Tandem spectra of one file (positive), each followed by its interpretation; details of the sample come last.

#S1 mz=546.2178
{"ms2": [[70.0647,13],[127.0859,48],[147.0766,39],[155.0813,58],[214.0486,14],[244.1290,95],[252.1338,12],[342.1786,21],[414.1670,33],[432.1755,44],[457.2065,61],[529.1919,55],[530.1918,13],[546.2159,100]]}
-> Ion C23H33N5NaO9+, likely [M+Na]+ of C23H33N5O9; structure open. Class: Polypeptides. A better scan would help confirm this. (p = 0.92). tR 1.4 min.
Structure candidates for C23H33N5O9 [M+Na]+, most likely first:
  CC(C)CC(N)C(=O)NC(Cc1ccc(O)cc1)C(=O)NC(CC(=O)O)C(=O)NC(CC(N)=O)C(=O)O (in silico) 0.08
  CCC(C)C(N)C(=O)NC(Cc1ccc(O)cc1)C(=O)NC(CC(=O)O)C(=O)NC(CC(N)=O)C(=O)O (in silico) 0.07
  none of these 0.85
Assigned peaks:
  546.2159: C23H33N5NaO9+ (precursor)
  529.1919: C23H30N4NaO9+ (NH3 lost)
  414.1670: C21H24N3O6+
  244.1290: C10H18N3O4+
  155.0813: C7H11N2O2+
  147.0766: C5H11N2O3+
  127.0859: C6H11N2O+
  70.0647: C4H8N+

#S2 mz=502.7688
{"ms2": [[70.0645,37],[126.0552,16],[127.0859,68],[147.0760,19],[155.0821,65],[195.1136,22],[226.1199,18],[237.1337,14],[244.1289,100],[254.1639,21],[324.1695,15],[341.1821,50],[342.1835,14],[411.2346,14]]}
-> Small ions: 155.0821 C7H11N2O2+, 147.0760 C5H11N2O3+, 126.0552 C6H8NO2+, 70.0645 C4H8N+. Commonly read as 70.0645 (proline immonium), though other structures fit. No formula scored well. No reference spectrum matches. tR 1.5 min.

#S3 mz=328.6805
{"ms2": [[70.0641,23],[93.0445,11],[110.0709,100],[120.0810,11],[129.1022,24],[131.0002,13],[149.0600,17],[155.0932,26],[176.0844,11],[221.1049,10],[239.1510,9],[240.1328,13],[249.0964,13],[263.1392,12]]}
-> Small ions: 120.0810 C8H10N+, 110.0709 C5H8N3+, 93.0445 C5H5N2+. Commonly read as 110.0709 (histidine immonium), though other structures fit. No formula scored well. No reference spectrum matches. tR 1.5 min.

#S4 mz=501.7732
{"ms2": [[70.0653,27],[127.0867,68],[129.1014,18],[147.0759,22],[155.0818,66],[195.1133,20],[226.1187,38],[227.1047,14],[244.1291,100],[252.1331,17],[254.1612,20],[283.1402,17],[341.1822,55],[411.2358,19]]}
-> Small ions: 155.0818 C7H11N2O2+, 147.0759 C5H11N2O3+, 127.0867 C6H11N2O+, 70.0653 C4H8N+. Commonly read as 70.0653 (proline immonium), though other structures fit. No formula scored well. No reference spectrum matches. tR 1.5 min.

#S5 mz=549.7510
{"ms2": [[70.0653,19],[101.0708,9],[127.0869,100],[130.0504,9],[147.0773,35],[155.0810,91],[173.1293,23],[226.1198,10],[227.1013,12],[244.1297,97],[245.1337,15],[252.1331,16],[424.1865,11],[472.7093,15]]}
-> Small ions: 130.0504 C5H8NO3+, 127.0869 C6H11N2O+, 101.0708 C4H9N2O+, 70.0653 C4H8N+. Commonly read as 70.0653 (proline immonium), though other structures fit. No formula scored well. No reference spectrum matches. tR 1.5 min.

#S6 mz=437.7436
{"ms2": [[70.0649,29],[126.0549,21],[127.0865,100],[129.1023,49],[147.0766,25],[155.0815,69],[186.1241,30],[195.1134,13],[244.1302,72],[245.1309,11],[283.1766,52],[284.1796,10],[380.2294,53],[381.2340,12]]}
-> Small ions: 147.0766 C5H11N2O3+, 70.0649 C4H8N+. Commonly read as 70.0649 (proline immonium), though other structures fit. No formula scored well. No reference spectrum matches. tR 1.6 min.

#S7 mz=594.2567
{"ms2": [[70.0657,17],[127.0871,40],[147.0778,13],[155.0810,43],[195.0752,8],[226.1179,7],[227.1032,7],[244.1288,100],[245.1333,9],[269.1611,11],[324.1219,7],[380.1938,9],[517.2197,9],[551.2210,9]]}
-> Small ions: 127.0871 C6H11N2O+, 70.0657 C4H8N+. Commonly read as 70.0657 (proline immonium), though other structures fit. No formula scored well. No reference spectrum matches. tR 1.6 min.

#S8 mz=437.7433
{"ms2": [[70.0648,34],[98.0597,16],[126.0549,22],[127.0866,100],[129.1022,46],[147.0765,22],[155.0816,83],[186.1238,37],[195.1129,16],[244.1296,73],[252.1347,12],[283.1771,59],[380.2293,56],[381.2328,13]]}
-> Small ions: 147.0765 C5H11N2O3+, 70.0648 C4H8N+. Commonly read as 70.0648 (proline immonium), though other structures fit. No formula scored well. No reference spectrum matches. tR 1.6 min.

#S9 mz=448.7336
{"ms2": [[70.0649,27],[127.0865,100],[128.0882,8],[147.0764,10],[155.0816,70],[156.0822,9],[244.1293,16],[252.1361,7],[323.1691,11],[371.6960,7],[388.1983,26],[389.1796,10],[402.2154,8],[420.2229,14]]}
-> Small ions: 155.0816 C7H11N2O2+, 147.0764 C5H11N2O3+, 70.0649 C4H8N+. Commonly read as 70.0649 (proline immonium), though other structures fit. No formula scored well. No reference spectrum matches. tR 1.6 min.

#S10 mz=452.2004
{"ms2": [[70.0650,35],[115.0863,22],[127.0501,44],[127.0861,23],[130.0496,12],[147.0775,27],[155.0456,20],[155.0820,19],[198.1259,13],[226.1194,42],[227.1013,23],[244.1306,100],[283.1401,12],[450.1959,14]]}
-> Small ions: 155.0820 C7H11N2O2+, 155.0456 C6H7N2O3+, 130.0496 C5H8NO3+, 127.0501 C5H7N2O2+, 115.0863 C5H11N2O+, 70.0650 C4H8N+. Commonly read as 70.0650 (proline immonium), though other structures fit. No formula scored well. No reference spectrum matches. tR 1.9 min.

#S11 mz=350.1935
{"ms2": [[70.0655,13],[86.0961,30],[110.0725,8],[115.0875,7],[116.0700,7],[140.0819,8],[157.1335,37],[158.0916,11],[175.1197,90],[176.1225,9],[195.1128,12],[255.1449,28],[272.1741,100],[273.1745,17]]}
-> Small ions: 140.0819 C6H10N3O+, 116.0700 C5H10NO2+, 115.0875 C5H11N2O+, 86.0961 C5H12N+, 70.0655 C4H8N+. Commonly read as 86.0961 (leucine or isoleucine immonium), though other structures fit. No formula scored well. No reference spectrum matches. tR 1.9 min.

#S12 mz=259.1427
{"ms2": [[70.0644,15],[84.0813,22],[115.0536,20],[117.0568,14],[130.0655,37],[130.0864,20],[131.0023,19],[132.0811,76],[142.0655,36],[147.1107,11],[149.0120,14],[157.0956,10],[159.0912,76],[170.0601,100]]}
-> Small ions: 159.0912 C10H11N2+, 142.0655 C10H8N+, 132.0811 C9H10N+, 130.0864 C6H12NO2+, 130.0655 C9H8N+, 115.0536 C9H7+, 84.0813 C5H10N+. Commonly read as 159.0912 (tryptophan immonium), 130.0655 (indole methylene), 84.0813 (lysine or pipecolate immonium), though other structures fit. No formula scored well. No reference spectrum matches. tR 2.0 min.

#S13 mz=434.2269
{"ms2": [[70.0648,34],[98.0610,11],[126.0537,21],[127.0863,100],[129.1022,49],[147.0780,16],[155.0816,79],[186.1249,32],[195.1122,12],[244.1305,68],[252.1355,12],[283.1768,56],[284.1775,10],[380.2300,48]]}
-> Small ions: 155.0816 C7H11N2O2+, 70.0648 C4H8N+. Commonly read as 70.0648 (proline immonium), though other structures fit. Formula candidates: C20H33N3NaO6+ 0.10. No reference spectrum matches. tR 2.0 min.

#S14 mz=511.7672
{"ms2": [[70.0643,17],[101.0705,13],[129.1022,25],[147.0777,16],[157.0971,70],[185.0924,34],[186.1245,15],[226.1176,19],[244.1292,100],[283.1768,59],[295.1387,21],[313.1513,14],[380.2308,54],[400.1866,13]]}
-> Small ions: 101.0705 C4H9N2O+. No formula scored well. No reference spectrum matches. tR 2.1 min.

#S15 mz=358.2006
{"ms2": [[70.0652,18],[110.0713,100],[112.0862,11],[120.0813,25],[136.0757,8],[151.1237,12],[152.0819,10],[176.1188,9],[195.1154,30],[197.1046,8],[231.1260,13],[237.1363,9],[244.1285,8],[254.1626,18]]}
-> Small ions: 152.0819 C7H10N3O+, 151.1237 C9H15N2+, 120.0813 C8H10N+, 110.0713 C5H8N3+, 70.0652 C4H8N+. Commonly read as 120.0813 (phenylalanine immonium), 110.0713 (histidine immonium), 70.0652 (proline immonium), though other structures fit. No formula scored well. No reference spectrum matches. tR 2.1 min.

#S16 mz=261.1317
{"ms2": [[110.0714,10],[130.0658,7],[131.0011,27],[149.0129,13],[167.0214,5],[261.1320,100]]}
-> Ion formula probably C10H22NaO6+. This ion alone may not settle the call. tR 2.1 min.

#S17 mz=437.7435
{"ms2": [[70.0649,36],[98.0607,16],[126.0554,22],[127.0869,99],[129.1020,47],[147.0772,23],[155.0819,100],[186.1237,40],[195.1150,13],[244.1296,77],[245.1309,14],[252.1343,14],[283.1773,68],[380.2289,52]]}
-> Small ions: 155.0819 C7H11N2O2+, 127.0869 C6H11N2O+, 126.0554 C6H8NO2+, 98.0607 C5H8NO+, 70.0649 C4H8N+. Commonly read as 70.0649 (proline immonium), though other structures fit. No formula scored well. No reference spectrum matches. tR 2.1 min.

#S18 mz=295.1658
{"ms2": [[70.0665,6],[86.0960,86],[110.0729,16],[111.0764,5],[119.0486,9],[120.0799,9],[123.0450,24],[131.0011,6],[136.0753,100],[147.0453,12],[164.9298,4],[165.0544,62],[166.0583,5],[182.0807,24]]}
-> Tentatively H-Leu-Tyr-OH, CC(C)CC(N)C(=O)NC(Cc1ccc(O)cc1)C(=O)O or a related isomer (C15H22N2O4, [M+H]+). Class: Carboxylic acids and derivatives. (p = 0.57). tR 2.1 min.
Structure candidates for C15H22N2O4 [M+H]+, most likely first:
  H-Leu-Tyr-OH, CC(C)CC(N)C(=O)NC(Cc1ccc(O)cc1)C(=O)O 0.57
  Ile-Tyr, CCC(C)C(N)C(=O)NC(Cc1ccc(O)cc1)C(=O)O 0.09
  none of these 0.34
Assigned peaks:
  182.0807: C9H12NO3+
  165.0544: C9H9O3+
  136.0753: C8H10NO+
  123.0450: C7H7O2+
  119.0486: C8H7O+
  86.0960: C5H12N+

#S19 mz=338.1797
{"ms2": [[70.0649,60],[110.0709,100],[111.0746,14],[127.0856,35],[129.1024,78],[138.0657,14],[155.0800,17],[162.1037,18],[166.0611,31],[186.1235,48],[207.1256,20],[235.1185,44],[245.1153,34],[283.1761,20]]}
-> Small ions: 138.0657 C6H8N3O+, 129.1024 C6H13N2O+, 110.0709 C5H8N3+, 70.0649 C4H8N+. Commonly read as 110.0709 (histidine immonium), 70.0649 (proline immonium), though other structures fit. No formula scored well. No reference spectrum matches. tR 2.1 min.

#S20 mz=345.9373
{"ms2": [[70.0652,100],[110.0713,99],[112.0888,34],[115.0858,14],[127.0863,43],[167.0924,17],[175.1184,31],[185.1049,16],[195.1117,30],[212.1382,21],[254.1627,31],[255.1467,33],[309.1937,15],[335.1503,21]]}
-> Small ions: 110.0713 C5H8N3+, 70.0652 C4H8N+. Commonly read as 110.0713 (histidine immonium), 70.0652 (proline immonium), though other structures fit. No formula scored well. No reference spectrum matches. tR 2.2 min.

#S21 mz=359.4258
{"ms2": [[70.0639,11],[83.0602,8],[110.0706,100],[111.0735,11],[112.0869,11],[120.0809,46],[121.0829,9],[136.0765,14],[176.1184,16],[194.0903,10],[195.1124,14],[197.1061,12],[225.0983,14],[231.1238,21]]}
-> Small ions: 136.0765 C8H10NO+, 120.0809 C8H10N+, 112.0869 C5H10N3+, 83.0602 C4H7N2+. Commonly read as 120.0809 (phenylalanine immonium), though other structures fit. No formula scored well. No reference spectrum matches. tR 2.2 min.

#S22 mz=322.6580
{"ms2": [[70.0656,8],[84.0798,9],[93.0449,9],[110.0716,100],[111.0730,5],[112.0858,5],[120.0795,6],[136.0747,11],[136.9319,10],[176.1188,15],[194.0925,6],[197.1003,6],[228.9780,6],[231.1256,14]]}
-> Small ions: 93.0449 C5H5N2+, 70.0656 C4H8N+. No formula scored well. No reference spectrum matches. tR 2.2 min.

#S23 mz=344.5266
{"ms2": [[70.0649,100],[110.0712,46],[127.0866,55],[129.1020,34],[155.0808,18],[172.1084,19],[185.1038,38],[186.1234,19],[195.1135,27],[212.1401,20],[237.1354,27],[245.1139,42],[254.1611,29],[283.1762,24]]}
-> Small ions: 110.0712 C5H8N3+, 70.0649 C4H8N+. Commonly read as 110.0712 (histidine immonium), 70.0649 (proline immonium), though other structures fit. No formula scored well. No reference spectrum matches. tR 2.2 min.

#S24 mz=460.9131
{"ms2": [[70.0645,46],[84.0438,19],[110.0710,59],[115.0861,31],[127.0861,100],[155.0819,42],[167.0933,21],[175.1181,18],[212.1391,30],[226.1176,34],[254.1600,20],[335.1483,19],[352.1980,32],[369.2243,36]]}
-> Small ions: 155.0819 C7H11N2O2+, 115.0861 C5H11N2O+, 110.0710 C5H8N3+, 84.0438 C4H6NO+, 70.0645 C4H8N+. Commonly read as 110.0710 (histidine immonium), 84.0438 (glutamate or glutamine fragment), 70.0645 (proline immonium), though other structures fit. No formula scored well. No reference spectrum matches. tR 2.2 min.

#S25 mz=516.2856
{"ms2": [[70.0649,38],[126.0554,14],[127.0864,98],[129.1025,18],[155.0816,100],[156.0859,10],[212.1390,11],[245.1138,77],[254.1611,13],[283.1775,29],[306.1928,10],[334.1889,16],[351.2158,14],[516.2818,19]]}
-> Small ions: 155.0816 C7H11N2O2+, 129.1025 C6H13N2O+, 126.0554 C6H8NO2+, 70.0649 C4H8N+. Commonly read as 70.0649 (proline immonium), though other structures fit. No formula scored well. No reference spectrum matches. tR 2.2 min.

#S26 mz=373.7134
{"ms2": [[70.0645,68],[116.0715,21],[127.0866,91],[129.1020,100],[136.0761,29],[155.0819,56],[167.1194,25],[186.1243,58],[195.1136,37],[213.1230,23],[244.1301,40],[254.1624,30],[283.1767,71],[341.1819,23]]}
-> Small ions: 155.0819 C7H11N2O2+, 136.0761 C8H10NO+, 116.0715 C5H10NO2+, 70.0645 C4H8N+. Commonly read as 136.0761 (tyrosine immonium), 70.0645 (proline immonium), though other structures fit. No formula scored well. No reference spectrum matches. tR 2.3 min.

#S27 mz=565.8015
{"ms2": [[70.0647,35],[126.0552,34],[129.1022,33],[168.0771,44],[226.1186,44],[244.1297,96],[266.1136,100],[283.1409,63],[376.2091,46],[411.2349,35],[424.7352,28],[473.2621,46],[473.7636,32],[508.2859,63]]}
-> Small ions: 126.0552 C6H8NO2+, 70.0647 C4H8N+. Commonly read as 70.0647 (proline immonium), though other structures fit. No formula scored well. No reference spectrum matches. tR 2.3 min.

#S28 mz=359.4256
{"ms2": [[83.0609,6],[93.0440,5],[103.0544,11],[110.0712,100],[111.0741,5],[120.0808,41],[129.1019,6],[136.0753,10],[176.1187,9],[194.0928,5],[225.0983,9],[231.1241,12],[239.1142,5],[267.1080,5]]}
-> Small ions: 120.0808 C8H10N+, 110.0712 C5H8N3+, 103.0544 C8H7+, 83.0609 C4H7N2+. Commonly read as 120.0808 (phenylalanine immonium), 110.0712 (histidine immonium), though other structures fit. No formula scored well. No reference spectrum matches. tR 2.3 min.

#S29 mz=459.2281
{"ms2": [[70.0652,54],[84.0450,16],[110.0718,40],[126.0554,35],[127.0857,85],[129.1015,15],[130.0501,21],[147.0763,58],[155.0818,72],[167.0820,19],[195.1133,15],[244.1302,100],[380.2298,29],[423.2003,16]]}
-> Small ions: 167.0820 C8H11N2O2+, 155.0818 C7H11N2O2+, 147.0763 C5H11N2O3+, 130.0501 C5H8NO3+, 126.0554 C6H8NO2+, 84.0450 C4H6NO+, 70.0652 C4H8N+. Commonly read as 84.0450 (glutamate or glutamine fragment), 70.0652 (proline immonium), though other structures fit. No formula scored well. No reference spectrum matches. tR 2.3 min.

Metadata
Species: Homo sapiens
MS platform: maXis
Study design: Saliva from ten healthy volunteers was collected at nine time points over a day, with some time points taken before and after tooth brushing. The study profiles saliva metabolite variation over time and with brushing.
This injection: extract: methanol; time: time point 6; material: saliva
Title: SEED - Saliva Metabolomics
